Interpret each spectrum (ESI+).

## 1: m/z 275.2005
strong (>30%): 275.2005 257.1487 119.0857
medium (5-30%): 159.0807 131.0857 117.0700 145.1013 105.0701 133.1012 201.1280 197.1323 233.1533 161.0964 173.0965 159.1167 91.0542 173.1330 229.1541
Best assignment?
Ion formula C18H27O2+; adduct and structure open. The spectrum may be mixed. RT = 10.7 min CE 32.
Peak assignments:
91.0542: C7H7+
105.0701: C8H9+
117.0700: C9H9+
119.0857: C9H11+
131.0857: C10H11+
133.1012: C10H13+
145.1013: C11H13+
159.0807: C11H11O+
159.1167: C12H15+
161.0964: C11H13O+
173.0965: C12H13O+
173.1330: C13H17+
197.1323: C15H17+ (C3H10O2 lost)
201.1280: C14H17O+ (C4H10O lost)
233.1533: C15H21O2+ (C3H6 lost)
275.2005: C18H27O2+ precursor

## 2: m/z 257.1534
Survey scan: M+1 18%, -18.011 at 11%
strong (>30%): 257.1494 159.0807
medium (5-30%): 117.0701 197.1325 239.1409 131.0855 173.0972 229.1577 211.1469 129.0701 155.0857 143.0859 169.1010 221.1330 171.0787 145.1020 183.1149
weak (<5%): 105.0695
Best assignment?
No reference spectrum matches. Formula candidates: C17H21O2+ (66% of fragment height). If C17H21O2+: assigned ions: 221.1330 C17H17+, 197.1325 C15H17+, 173.0972 C12H13O+, 169.1010 C13H13+, 159.0807 C11H11O+, 155.0857 C12H11+, 145.1020 C11H13+, 143.0859 C11H11+, 131.0855 C10H11+, 129.0701 C10H9+, 117.0701 C9H9+, 105.0695 C8H9+. Precursor loses CO to 229.1577, 2 H2O to 221.1330, CH2O2 to 211.1469, C2H4O2 to 197.1325. RT = 10.7 min CE 32.

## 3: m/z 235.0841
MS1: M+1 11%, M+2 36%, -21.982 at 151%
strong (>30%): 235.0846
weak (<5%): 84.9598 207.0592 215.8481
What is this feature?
Ion formula C13H12N2NaO+; adduct and structure open. This ion alone may not settle the call. RT = 10.7 min CE 32.

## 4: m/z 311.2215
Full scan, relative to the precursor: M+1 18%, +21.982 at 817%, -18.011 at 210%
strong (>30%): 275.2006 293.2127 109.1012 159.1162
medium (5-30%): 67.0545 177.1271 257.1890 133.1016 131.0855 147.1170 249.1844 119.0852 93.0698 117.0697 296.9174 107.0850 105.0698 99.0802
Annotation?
Tentatively 13-F1t-PhytoP, CCCCCC(O)C=CC1C(O)CC(O)C1CCCCC(=O)O (C18H32O5, [M+H-H2O]+). RT = 10.7 min CE 32.
Possible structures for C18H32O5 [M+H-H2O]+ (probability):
13-F1t-PhytoP, CCCCCC(O)C=CC1C(O)CC(O)C1CCCCC(=O)O (52%)
something else (48%)
Peak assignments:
67.0545: C5H7+
93.0698: C7H9+
99.0802: C6H11O+
105.0698: C8H9+
107.0850: C8H11+
109.1012: C8H13+
117.0697: C9H9+
119.0852: C9H11+
131.0855: C10H11+
133.1016: C10H13+
147.1170: C11H15+
159.1162: C12H15+
177.1271: C12H17O+
249.1844: C16H25O2+ (C2H6O2 lost)
275.2006: C18H27O2+ (2 H2O lost)

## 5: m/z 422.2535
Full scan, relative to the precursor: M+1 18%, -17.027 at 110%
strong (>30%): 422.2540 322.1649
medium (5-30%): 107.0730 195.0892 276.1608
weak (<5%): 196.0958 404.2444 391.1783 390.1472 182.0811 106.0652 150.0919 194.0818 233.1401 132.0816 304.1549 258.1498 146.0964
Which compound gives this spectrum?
Ion formula probably C23H36NO6+. RT = 10.7 min CE 32.
Peak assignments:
106.0652: C7H8N+
107.0730: C7H9N+•
132.0816: C9H10N+
146.0964: C10H12N+
150.0919: C9H12NO+
182.0811: C9H12NO3+
194.0818: C10H12NO3+
195.0892: C10H13NO3+•
258.1498: C16H20NO2+
304.1549: C17H22NO4+
322.1649: C17H24NO5+
404.2444: C23H34NO5+ (H2O lost)
422.2540: C23H36NO6+ precursor

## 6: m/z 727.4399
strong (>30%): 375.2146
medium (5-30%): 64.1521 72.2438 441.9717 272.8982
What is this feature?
Ion formula probably C40H64NaO10+. RT = 10.7 min CE 32.
Peak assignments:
375.2146: C20H32NaO5+

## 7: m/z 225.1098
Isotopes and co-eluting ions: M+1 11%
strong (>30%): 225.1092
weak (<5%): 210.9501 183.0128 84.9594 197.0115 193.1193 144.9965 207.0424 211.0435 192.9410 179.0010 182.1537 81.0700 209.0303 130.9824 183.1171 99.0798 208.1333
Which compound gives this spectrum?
Ion formula probably C10H18NaO4+. This ion alone may not settle the call. RT = 10.7 min CE 32.

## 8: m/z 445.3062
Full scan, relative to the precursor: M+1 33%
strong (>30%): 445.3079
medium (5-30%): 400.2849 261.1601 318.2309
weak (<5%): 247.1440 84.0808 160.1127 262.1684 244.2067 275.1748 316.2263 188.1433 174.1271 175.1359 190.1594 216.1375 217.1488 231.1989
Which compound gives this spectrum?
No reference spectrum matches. Formula candidates: C26H41N2O4+ (88% of fragment height). Top candidate: [M+H]+ of C26H40N2O4. If C26H41N2O4+: assigned ions: 400.2849 C25H38NO3+, 316.2263 C20H30NO2+, 275.1748 C16H23N2O2+, 261.1601 C15H21N2O2+, 247.1440 C14H19N2O2+, 244.2067 C17H26N+, 216.1375 C14H18NO+, 190.1594 C13H20N+, 188.1433 C13H18N+, 174.1271 C12H16N+, 160.1127 C11H14N+, 84.0808 C5H10N+. Precursor loses CH3NO to 400.2849. RT = 10.7 min CE 32.

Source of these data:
Acquired on: Thermo Q Exactive HF-X Orbitrap
Study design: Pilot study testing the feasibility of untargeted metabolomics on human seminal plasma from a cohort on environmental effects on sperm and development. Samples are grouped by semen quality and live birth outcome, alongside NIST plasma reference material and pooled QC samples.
Run type: pooled QC
Run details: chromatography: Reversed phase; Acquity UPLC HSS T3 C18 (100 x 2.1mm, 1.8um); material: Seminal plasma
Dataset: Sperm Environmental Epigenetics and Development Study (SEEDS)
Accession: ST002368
